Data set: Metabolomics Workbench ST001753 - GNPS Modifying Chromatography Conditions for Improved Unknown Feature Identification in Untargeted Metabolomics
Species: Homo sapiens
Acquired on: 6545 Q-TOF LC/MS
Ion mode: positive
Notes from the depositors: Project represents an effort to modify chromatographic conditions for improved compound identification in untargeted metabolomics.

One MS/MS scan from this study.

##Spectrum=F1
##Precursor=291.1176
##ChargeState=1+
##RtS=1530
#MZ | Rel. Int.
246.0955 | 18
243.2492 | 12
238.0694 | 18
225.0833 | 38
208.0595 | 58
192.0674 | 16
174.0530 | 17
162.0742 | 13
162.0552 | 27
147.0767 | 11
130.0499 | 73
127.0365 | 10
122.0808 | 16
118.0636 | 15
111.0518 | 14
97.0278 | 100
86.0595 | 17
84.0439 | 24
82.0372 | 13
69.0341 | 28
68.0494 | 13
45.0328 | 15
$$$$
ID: Precursor loses CH3NO to 246.0955, C5H7NO3 to 162.0742. Fragments with one fitting formula: 130.0499 C5H8NO3+, 122.0808 C4H12NO3+, 86.0595 C4H8NO+, 68.0494 C4H6N+, 45.0328 C2H5O+.
